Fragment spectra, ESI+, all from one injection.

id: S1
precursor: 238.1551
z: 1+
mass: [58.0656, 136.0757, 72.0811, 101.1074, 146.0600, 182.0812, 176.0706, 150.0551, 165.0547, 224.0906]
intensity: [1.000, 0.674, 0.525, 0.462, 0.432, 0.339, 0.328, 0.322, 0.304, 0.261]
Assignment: C12H20N3O2+; most likely C12H19N3O2 as [M+H]+. No structure assigned. Estimated probability 0.89. RT 0.4 min.
Fragment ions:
150.0551 C8H8NO2+ loss of C4H12N2
146.0600 C9H8NO+ loss of C3H12N2O
136.0757 C8H10NO+
101.1074 C5H13N2+
72.0811 C4H10N+
58.0656 C3H8N+

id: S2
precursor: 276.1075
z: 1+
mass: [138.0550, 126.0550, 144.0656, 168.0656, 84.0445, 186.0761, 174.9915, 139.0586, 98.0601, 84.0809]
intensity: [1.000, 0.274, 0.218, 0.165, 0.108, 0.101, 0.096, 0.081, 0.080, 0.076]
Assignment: [M+H-H2O]+ of C11H19NO8, probably N-Acetylmuramic Acid, CC(=O)NC1C(O)OC(CO)C(O)C1OC(C)C(=O)O. Likely class: Organooxygen compounds. Estimated probability 0.74. RT 0.4 min.
Possible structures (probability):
0.74 N-Acetylmuramic Acid, CC(=O)NC1C(O)OC(CO)C(O)C1OC(C)C(=O)O as [M+H-H2O]+
0.13 CC(O)=NC1C2OCC(O2)C(O)C1OC(C)C(=O)O as [M+H]+
0.13 not listed
Fragment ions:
186.0761 C8H12NO4+ loss of C3H6O3
168.0656 C8H10NO3+
144.0656 C6H10NO3+
138.0550 C7H8NO2+
126.0550 C6H8NO2+
98.0601 C5H8NO+
84.0809 C5H10N+
84.0445 C4H6NO+

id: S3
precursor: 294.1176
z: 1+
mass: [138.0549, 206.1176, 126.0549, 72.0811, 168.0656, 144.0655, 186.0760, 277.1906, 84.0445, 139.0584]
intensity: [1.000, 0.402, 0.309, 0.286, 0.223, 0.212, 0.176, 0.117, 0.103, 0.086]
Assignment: Tentatively N-Acetylmuramic Acid, CC(=O)NC1C(O)OC(CO)C(O)C1OC(C)C(=O)O (C11H19NO8, [M+H]+). Likely class: Organooxygen compounds. Estimated probability 0.59. RT 0.4 min.
Possible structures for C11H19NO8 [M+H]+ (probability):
0.66 N-Acetylmuramic Acid, CC(=O)NC1C(O)OC(CO)C(O)C1OC(C)C(=O)O
0.34 not listed
Fragment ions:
186.0760 C8H12NO4+
168.0656 C8H10NO3+
144.0655 C6H10NO3+
138.0549 C7H8NO2+
126.0549 C6H8NO2+
84.0445 C4H6NO+
72.0811 C4H10N+

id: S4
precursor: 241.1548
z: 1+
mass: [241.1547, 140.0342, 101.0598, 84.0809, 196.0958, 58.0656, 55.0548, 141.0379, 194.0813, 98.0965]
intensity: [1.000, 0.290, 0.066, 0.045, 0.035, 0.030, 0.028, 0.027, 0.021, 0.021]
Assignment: Ion formula probably C12H21N2O3+. Estimated probability 0.54. RT 0.4 min.
Fragment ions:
241.1547 C12H21N2O3+ (precursor)
196.0958 C10H14NO3+ loss of C2H7N
140.0342 C6H6NO3+
101.0598 C5H9O2+
98.0965 C6H12N+
84.0809 C5H10N+
58.0656 C3H8N+
55.0548 C4H7+

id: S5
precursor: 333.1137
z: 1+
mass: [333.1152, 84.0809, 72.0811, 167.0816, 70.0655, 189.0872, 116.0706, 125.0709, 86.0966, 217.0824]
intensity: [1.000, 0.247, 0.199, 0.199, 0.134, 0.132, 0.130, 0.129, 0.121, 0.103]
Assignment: Small ions: 116.0706 C5H10NO2+, 86.0966 C5H12N+, 84.0809 C5H10N+, 72.0811 C4H10N+, 70.0655 C4H8N+. Commonly read as 86.0966 (leucine or isoleucine immonium), 84.0809 (lysine or pipecolate immonium), 70.0655 (proline immonium), though other structures fit. Candidate ion formulas, none certain: C9H21N2O11+ (score 0.16, explains 96%). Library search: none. RT 0.4 min.

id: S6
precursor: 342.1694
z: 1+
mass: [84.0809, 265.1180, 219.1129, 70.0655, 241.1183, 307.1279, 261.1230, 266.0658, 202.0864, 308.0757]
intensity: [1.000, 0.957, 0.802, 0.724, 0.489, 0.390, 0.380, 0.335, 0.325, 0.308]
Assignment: Likely metal adduct ion. Estimated probability 0.58. RT 0.4 min.

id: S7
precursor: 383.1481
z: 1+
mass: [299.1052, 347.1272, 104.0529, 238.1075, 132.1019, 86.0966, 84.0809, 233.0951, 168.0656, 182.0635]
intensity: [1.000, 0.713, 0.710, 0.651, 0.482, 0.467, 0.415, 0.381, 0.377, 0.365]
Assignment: C14H27N2O8S+; most likely C14H26N2O8S as [M+H]+. No structure assigned. Likely class: Carboxylic acids and derivatives. Estimated probability 0.86. RT 0.4 min.
Possible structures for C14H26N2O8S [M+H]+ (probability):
0.15 CSCCC(NCC(=O)C(O)C(O)C(O)CO)C(=O)NC(C)C(=O)O (in silico)
0.85 not listed
Fragment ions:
347.1272 C14H23N2O6S+ loss of 2 H2O
299.1052 C13H19N2O4S+ loss of CH8O4
238.1075 C12H16NO4+
233.0951 C9H17N2O3S+
182.0635 C9H12NOS+
168.0656 C8H10NO3+
132.1019 C6H14NO2+
104.0529 C4H10NS+
86.0966 C5H12N+
84.0809 C5H10N+

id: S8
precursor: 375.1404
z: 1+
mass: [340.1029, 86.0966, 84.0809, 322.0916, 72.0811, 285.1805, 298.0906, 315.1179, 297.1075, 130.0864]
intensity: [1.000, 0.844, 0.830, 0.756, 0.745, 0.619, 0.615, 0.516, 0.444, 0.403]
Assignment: Neutral losses: H2O + NH3 to 340.1029. Candidate ion formulas, none certain: C15H23N2O9+ (score 0.64, explains 94%); C16H27N2O4S2+ (score 0.20, explains 94%). If right, neutral C15H22N2O9, [M+H]+. If C15H23N2O9+: main product ions: 340.1029 C15H18NO8+, 322.0916 C15H16NO7+, 315.1179 C13H19N2O7+, 298.0906 C13H16NO7+, 297.1075 C13H17N2O6+, 130.0864 C6H12NO2+, 86.0966 C5H12N+, 84.0809 C5H10N+, 72.0811 C4H10N+. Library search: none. RT 0.4 min.

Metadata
Species: Mus musculus
Instrument: Q Exactive
Study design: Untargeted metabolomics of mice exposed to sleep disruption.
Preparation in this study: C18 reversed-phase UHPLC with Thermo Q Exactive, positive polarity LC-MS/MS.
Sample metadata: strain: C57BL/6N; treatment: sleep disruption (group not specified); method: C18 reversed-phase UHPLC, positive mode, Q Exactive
Title: ONR MouseStudy
MassIVE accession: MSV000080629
